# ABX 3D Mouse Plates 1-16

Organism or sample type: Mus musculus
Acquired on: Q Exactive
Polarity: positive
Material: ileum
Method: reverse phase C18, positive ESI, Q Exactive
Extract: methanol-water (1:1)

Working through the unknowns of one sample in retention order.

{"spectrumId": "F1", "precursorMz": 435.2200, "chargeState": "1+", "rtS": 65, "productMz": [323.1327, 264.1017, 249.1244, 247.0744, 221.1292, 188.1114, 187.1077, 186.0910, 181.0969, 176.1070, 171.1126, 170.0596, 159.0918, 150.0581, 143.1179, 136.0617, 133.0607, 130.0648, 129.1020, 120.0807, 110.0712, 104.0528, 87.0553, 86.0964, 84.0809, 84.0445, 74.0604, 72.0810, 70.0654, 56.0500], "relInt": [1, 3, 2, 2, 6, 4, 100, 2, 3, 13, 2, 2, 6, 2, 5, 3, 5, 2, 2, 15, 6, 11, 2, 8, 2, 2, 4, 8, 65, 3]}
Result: Best ion formula, uncertain: C19H32N4NaO6+. This ion alone may not settle the call.
Annotated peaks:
  70.0654 C4H8N+
  72.0810 C4H10N+
  86.0964 C5H12N+
  110.0712 C5H8N3+
  120.0807 C8H10N+
  133.0607 C4H9N2O3+
  143.1179 C7H15N2O+
  159.0918 C10H11N2+
  176.1070 C11H14NO+
  187.1077 C8H15N2O3+

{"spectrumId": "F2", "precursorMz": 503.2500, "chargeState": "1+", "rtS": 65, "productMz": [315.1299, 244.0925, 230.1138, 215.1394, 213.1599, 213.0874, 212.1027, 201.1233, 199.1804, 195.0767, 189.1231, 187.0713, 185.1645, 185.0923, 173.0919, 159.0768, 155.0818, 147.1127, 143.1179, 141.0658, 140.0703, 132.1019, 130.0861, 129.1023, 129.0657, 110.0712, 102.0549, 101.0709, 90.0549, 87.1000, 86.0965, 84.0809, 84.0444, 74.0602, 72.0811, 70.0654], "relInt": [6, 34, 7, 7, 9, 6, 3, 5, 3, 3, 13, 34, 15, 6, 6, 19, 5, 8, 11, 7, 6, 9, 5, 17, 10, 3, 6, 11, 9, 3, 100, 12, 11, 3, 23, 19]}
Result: Ranked ion formulas (unconfirmed): C25H35N4O7+ 0.18. By mass alone: 173.0919 C7H13N2O3+, 159.0768 C6H11N2O3+, 155.0818 C7H11N2O2+, 147.1127 C6H15N2O2+, 143.1179 C7H15N2O+, 141.0658 C6H9N2O2+, 140.0703 C7H10NO2+, 132.1019 C6H14NO2+, 130.0861 C6H12NO2+, 129.0657 C5H9N2O2+, 102.0549 C4H8NO2+, 101.0709 C4H9N2O+, 90.0549 C3H8NO2+, 86.0965 C5H12N+, 84.0809 C5H10N+, 84.0444 C4H6NO+, 72.0811 C4H10N+, 70.0654 C4H8N+. Commonly read as 86.0965 (leucine or isoleucine immonium), 70.0654 (proline immonium), though other structures fit.

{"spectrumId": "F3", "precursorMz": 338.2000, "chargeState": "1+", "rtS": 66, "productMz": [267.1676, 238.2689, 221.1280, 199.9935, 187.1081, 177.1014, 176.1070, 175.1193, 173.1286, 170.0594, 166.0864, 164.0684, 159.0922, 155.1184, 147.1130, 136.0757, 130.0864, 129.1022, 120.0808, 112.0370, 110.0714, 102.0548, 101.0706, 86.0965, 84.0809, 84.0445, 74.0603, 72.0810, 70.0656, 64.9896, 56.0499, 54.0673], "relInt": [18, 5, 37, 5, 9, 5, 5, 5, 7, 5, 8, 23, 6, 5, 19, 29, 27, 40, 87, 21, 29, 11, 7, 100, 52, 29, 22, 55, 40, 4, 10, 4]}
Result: By mass alone: 159.0922 C10H11N2+, 136.0757 C8H10NO+, 130.0864 C6H12NO2+, 120.0808 C8H10N+, 110.0714 C5H8N3+, 102.0548 C4H8NO2+, 101.0706 C4H9N2O+, 86.0965 C5H12N+, 84.0809 C5H10N+, 84.0445 C4H6NO+, 74.0603 C3H8NO+, 72.0810 C4H10N+, 70.0656 C4H8N+, 56.0499 C3H6N+. Commonly read as 136.0757 (tyrosine immonium), 120.0808 (phenylalanine immonium), 110.0714 (histidine immonium), though other structures fit.

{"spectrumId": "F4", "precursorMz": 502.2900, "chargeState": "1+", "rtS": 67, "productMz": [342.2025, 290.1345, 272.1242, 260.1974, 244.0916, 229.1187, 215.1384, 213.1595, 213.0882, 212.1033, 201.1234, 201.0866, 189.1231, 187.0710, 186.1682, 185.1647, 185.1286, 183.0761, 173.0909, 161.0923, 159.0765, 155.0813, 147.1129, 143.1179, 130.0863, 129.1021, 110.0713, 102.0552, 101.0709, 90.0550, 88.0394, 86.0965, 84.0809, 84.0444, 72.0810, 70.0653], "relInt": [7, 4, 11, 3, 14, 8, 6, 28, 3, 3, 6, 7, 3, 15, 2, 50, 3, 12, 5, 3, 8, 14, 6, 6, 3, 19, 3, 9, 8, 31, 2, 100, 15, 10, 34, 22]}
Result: Ranked ion formulas (unconfirmed): C27H40N3O6+ 0.40. By mass alone: 159.0765 C6H11N2O3+, 155.0813 C7H11N2O2+, 147.1129 C6H15N2O2+, 143.1179 C7H15N2O+, 102.0552 C4H8NO2+, 101.0709 C4H9N2O+, 90.0550 C3H8NO2+, 86.0965 C5H12N+, 84.0809 C5H10N+, 84.0444 C4H6NO+, 72.0810 C4H10N+, 70.0653 C4H8N+. Commonly read as 86.0965 (leucine or isoleucine immonium), 70.0653 (proline immonium), though other structures fit.

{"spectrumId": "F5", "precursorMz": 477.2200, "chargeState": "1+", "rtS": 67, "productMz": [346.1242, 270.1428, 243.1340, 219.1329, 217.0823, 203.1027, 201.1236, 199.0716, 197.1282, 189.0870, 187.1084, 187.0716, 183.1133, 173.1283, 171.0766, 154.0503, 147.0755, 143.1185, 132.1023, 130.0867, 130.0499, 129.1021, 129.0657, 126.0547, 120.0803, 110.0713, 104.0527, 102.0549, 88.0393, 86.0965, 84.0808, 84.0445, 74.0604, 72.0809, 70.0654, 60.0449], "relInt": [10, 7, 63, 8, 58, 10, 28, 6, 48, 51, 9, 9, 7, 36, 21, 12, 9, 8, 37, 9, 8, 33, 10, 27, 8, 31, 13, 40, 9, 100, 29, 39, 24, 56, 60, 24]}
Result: Best ion formula, uncertain: C23H30N6NaO4+. This ion alone may not settle the call.
Annotated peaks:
  60.0449 C2H6NO+
  70.0654 C4H8N+
  72.0809 C4H10N+
  74.0604 C3H8NO+
  84.0445 C4H6NO+
  84.0808 C5H10N+
  86.0965 C5H12N+
  88.0393 C3H6NO2+
  102.0549 C4H8NO2+
  110.0713 C5H8N3+
  120.0803 C8H10N+
  126.0547 C6H8NO2+
  129.0657 C5H9N2O2+
  130.0499 C5H8NO3+
  130.0867 C6H12NO2+
  132.1023 C6H14NO2+
  143.1185 C7H15N2O+
  147.0755 C5H11N2O3+
  154.0503 C7H8NO3+
  171.0766 C7H11N2O3+
  173.1283 C8H17N2O2+
  183.1133 C9H15N2O2+
  187.0716 C7H11N2O4+
  189.0870 C7H13N2O4+
  197.1282 C10H17N2O2+
  199.0716 C8H11N2O4+
  201.1236 C9H17N2O3+
  203.1027 C8H15N2O4+
  243.1340 C11H19N2O4+
  270.1428 C10H21N3NaO4+

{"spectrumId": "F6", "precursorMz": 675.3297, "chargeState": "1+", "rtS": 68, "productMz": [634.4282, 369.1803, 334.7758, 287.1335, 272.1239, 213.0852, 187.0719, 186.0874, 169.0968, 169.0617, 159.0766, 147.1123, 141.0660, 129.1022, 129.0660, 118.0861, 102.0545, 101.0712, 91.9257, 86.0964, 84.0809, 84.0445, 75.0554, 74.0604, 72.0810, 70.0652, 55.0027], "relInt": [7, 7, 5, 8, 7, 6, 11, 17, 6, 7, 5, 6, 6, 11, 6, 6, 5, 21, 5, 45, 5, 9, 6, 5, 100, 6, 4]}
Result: By mass alone: 159.0766 C6H11N2O3+, 147.1123 C6H15N2O2+, 141.0660 C6H9N2O2+, 129.0660 C5H9N2O2+, 118.0861 C5H12NO2+, 101.0712 C4H9N2O+, 86.0964 C5H12N+, 84.0445 C4H6NO+, 75.0554 C2H7N2O+, 74.0604 C3H8NO+, 72.0810 C4H10N+, 70.0652 C4H8N+. Commonly read as 86.0964 (leucine or isoleucine immonium), though other structures fit.

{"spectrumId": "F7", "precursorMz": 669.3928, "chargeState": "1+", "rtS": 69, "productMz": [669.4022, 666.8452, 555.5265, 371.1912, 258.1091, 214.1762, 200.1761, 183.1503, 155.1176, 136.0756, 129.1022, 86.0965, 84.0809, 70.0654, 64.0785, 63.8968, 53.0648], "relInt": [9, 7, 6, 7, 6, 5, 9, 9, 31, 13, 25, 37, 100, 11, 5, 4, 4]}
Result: By mass alone: 155.1176 C8H15N2O+, 136.0756 C8H10NO+, 86.0965 C5H12N+, 84.0809 C5H10N+, 70.0654 C4H8N+. Commonly read as 86.0965 (leucine or isoleucine immonium), 84.0809 (lysine or pipecolate immonium), though other structures fit.

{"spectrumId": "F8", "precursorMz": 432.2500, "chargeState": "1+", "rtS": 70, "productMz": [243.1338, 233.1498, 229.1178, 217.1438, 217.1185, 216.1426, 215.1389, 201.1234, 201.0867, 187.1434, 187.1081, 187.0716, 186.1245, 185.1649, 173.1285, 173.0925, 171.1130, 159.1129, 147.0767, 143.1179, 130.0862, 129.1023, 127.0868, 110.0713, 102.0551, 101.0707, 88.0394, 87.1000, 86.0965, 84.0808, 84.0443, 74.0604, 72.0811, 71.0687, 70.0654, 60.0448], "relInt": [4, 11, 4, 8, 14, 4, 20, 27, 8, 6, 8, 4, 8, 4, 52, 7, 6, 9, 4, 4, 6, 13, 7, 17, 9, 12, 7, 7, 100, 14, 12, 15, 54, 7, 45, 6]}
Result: By mass alone: 173.1285 C8H17N2O2+, 173.0925 C7H13N2O3+, 171.1130 C8H15N2O2+, 159.1129 C7H15N2O2+, 130.0862 C6H12NO2+, 127.0868 C6H11N2O+, 110.0713 C5H8N3+, 102.0551 C4H8NO2+, 101.0707 C4H9N2O+, 88.0394 C3H6NO2+, 86.0965 C5H12N+, 84.0808 C5H10N+, 84.0443 C4H6NO+, 74.0604 C3H8NO+, 72.0811 C4H10N+, 70.0654 C4H8N+, 60.0448 C2H6NO+. Commonly read as 110.0713 (histidine immonium), 86.0965 (leucine or isoleucine immonium), 70.0654 (proline immonium), though other structures fit.

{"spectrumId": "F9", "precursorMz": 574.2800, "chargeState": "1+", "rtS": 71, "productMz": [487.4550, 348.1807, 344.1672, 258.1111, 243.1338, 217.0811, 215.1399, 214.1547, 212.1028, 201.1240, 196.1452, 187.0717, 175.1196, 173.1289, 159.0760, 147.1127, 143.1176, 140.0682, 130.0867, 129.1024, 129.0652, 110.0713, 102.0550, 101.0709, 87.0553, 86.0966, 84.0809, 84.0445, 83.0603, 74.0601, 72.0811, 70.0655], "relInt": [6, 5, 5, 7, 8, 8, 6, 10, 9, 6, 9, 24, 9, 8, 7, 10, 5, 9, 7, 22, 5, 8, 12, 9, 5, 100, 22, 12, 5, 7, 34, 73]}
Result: Best ion formula, uncertain: C23H40N7O10+. This ion alone may not settle the call.
Annotated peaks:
  70.0655 C4H8N+
  72.0811 C4H10N+
  74.0601 C3H8NO+
  83.0603 C4H7N2+
  84.0445 C4H6NO+
  84.0809 C5H10N+
  86.0966 C5H12N+
  87.0553 C3H7N2O+
  101.0709 C4H9N2O+
  102.0550 C4H8NO2+
  110.0713 C5H8N3+
  129.0652 C5H9N2O2+
  130.0867 C6H12NO2+
  143.1176 C7H15N2O+
  147.1127 C6H15N2O2+
  159.0760 C6H11N2O3+
  173.1289 C8H17N2O2+
  175.1196 C6H15N4O2+
  196.1452 C10H18N3O+
  201.1240 C9H17N2O3+
  212.1028 C9H14N3O3+
  214.1547 C10H20N3O2+
  215.1399 C10H19N2O3+
  217.0811 C8H13N2O5+
  243.1338 C11H19N2O4+

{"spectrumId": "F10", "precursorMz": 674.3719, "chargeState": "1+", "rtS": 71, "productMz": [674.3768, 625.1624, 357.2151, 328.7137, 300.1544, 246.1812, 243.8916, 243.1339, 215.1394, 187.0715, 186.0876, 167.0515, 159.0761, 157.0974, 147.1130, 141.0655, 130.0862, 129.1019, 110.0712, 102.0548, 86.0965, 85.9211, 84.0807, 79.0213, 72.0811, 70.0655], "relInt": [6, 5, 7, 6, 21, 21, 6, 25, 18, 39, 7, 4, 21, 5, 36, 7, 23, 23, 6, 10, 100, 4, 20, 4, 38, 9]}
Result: By mass alone: 159.0761 C6H11N2O3+, 157.0974 C7H13N2O2+, 147.1130 C6H15N2O2+, 141.0655 C6H9N2O2+, 130.0862 C6H12NO2+, 110.0712 C5H8N3+, 102.0548 C4H8NO2+, 86.0965 C5H12N+, 84.0807 C5H10N+, 72.0811 C4H10N+, 70.0655 C4H8N+. Commonly read as 86.0965 (leucine or isoleucine immonium), 84.0807 (lysine or pipecolate immonium), though other structures fit.

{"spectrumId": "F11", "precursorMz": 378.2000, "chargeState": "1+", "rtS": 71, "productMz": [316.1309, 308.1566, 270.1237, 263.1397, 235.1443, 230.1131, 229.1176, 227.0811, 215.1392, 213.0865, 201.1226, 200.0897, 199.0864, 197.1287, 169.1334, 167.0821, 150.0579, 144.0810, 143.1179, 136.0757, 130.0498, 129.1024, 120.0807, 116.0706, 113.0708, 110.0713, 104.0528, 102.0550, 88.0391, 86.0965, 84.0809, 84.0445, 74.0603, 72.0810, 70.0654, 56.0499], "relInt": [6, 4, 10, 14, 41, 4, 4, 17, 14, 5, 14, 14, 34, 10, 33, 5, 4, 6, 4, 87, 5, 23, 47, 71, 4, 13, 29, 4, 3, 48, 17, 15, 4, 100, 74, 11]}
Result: Likely formula C19H27N3O5 ([M+H]+, ion C19H28N3O5+). A better scan would help confirm this.
Candidates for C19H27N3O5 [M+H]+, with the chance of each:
  Val-Tyr-Pro, CC(C)C(N)C(=O)NC(Cc1ccc(O)cc1)C(=O)N1CCCC1C(=O)O (0.20)
  Tyr-Val-Pro, CC(C)C(NC(=O)C(N)Cc1ccc(O)cc1)C(=O)N1CCCC1C(=O)O (0.14)
  not listed (0.66)
Annotated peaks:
  56.0499 C3H6N+
  70.0654 C4H8N+
  72.0810 C4H10N+
  74.0603 C3H8NO+
  84.0445 C4H6NO+
  84.0809 C5H10N+
  86.0965 C5H12N+
  102.0550 C4H8NO2+
  110.0713 C5H8N3+
  116.0706 C5H10NO2+
  120.0807 C8H10N+
  130.0498 C5H8NO3+
  136.0757 C8H10NO+
  143.1179 C7H15N2O+
  144.0810 C10H10N+
  167.0821 C8H11N2O2+
  169.1334 C9H17N2O+
  197.1287 C10H17N2O2+ loss of C9H11NO3
  199.0864 C12H11N2O+ loss of C7H17NO4
  201.1226 C9H17N2O3+ loss of C10H11NO2
  213.0865 C9H13N2O4+ loss of C10H15NO
  215.1392 C10H19N2O3+ loss of C9H9NO2
  230.1131 C9H16N3O4+ loss of C10H12O
  235.1443 C13H19N2O2+ loss of C6H9NO3
  263.1397 C14H19N2O3+ loss of C5H9NO2

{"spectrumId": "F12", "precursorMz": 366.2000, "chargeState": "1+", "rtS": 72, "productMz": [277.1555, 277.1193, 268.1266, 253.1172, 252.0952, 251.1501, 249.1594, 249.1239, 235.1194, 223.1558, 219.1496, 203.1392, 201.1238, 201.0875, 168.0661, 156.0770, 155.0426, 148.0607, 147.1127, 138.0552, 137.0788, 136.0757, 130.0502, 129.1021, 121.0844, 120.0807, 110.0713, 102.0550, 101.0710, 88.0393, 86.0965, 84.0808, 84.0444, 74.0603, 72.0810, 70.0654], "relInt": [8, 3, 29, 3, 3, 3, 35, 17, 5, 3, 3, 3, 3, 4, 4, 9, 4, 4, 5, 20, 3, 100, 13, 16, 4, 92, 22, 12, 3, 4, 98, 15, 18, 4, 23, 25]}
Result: Best ion formula, uncertain: C16H29N3NaO5+. This ion alone may not settle the call.
Annotated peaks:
  70.0654 C4H8N+
  72.0810 C4H10N+
  84.0444 C4H6NO+
  84.0808 C5H10N+
  86.0965 C5H12N+
  88.0393 C3H6NO2+
  102.0550 C4H8NO2+
  110.0713 C5H8N3+
  120.0807 C8H10N+
  130.0502 C5H8NO3+
  136.0757 C8H10NO+
  138.0552 C7H8NO2+
  147.1127 C6H15N2O2+
  156.0770 C6H10N3O2+
  201.0875 C8H13N2O4+ loss of C8H16NNaO
  249.1239 C13H17N2O3+ loss of C3H12NNaO2
  249.1594 C14H21N2O2+ loss of C2H8NNaO3
  268.1266 C10H19N3NaO4+ loss of C6H10O
  277.1555 C15H21N2O3+ loss of CH8NNaO2

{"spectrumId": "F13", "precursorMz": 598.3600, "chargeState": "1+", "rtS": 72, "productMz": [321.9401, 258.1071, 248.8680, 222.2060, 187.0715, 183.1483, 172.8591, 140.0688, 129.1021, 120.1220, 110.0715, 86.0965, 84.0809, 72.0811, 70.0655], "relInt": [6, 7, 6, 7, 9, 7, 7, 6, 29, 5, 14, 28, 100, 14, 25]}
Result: By mass alone: 110.0715 C5H8N3+, 86.0965 C5H12N+, 84.0809 C5H10N+, 72.0811 C4H10N+, 70.0655 C4H8N+. Commonly read as 86.0965 (leucine or isoleucine immonium), 84.0809 (lysine or pipecolate immonium), 70.0655 (proline immonium), though other structures fit.

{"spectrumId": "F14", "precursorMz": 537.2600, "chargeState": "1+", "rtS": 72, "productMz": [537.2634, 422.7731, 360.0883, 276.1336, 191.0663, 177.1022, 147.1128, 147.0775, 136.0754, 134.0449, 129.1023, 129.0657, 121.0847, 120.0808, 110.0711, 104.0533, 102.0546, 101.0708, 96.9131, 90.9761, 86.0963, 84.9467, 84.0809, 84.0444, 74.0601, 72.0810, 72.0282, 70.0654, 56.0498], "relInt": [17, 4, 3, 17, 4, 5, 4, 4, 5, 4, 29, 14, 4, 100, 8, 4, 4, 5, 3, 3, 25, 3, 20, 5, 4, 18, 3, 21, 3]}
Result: By mass alone: 129.0657 C5H9N2O2+, 120.0808 C8H10N+, 110.0711 C5H8N3+, 101.0708 C4H9N2O+, 86.0963 C5H12N+, 84.0809 C5H10N+, 84.0444 C4H6NO+, 72.0810 C4H10N+, 70.0654 C4H8N+. Commonly read as 120.0808 (phenylalanine immonium), 86.0963 (leucine or isoleucine immonium), 84.0809 (lysine or pipecolate immonium), though other structures fit.

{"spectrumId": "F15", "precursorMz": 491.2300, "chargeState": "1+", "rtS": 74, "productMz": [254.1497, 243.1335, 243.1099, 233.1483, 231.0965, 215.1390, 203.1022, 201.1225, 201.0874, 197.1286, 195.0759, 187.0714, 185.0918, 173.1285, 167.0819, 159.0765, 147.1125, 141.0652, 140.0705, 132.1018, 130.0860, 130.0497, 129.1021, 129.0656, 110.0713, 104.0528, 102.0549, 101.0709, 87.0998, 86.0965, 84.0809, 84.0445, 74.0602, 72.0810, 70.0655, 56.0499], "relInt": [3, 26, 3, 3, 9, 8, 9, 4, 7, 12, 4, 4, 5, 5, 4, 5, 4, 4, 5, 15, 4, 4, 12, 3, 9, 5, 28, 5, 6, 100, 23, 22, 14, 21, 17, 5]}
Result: By mass alone: 173.1285 C8H17N2O2+, 140.0705 C7H10NO2+, 132.1018 C6H14NO2+, 110.0713 C5H8N3+, 102.0549 C4H8NO2+, 86.0965 C5H12N+, 84.0809 C5H10N+, 84.0445 C4H6NO+, 74.0602 C3H8NO+, 72.0810 C4H10N+, 70.0655 C4H8N+. Commonly read as 86.0965 (leucine or isoleucine immonium), 84.0809 (lysine or pipecolate immonium), 84.0445 (glutamate or glutamine fragment), though other structures fit.

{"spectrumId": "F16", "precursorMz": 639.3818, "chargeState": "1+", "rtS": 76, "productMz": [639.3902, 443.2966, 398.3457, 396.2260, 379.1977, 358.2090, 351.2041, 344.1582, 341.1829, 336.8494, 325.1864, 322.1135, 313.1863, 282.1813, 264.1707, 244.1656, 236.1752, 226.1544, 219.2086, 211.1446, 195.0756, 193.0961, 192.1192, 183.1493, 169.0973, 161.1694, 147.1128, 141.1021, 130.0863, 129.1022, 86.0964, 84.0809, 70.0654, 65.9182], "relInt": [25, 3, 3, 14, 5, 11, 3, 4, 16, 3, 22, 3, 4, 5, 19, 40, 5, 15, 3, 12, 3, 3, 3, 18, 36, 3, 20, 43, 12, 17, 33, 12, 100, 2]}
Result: [M+H]+ of C29H50N8O8; a weak lead is CC(C)CC(NC(=O)C1CCCN1C(=O)C(C)N)C(=O)NC(CC(N)=O)C(=O)N1CCCC1C(=O)NC(CCCCN)C(=O)O or something close to it. Likely class: Peptidomimetics.
Candidates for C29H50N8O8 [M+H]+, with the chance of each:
  CC(C)CC(NC(=O)C1CCCN1C(=O)C(C)N)C(=O)NC(CC(N)=O)C(=O)N1CCCC1C(=O)NC(CCCCN)C(=O)O (0.28)
  not listed (0.72)
Annotated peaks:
  70.0654 C4H8N+
  84.0809 C5H10N+
  86.0964 C5H12N+
  130.0863 C6H12NO2+
  141.1021 C7H13N2O+
  147.1128 C6H15N2O2+
  169.0973 C8H13N2O2+
  183.1493 C10H19N2O+
  211.1446 C11H19N2O2+
  226.1544 C11H20N3O2+
  236.1752 C13H22N3O+
  244.1656 C11H22N3O3+
  264.1707 C14H22N3O2+
  282.1813 C14H24N3O3+
  358.2090 C15H28N5O5+
  379.1977 C18H27N4O5+
  396.2260 C20H32N2O6+•
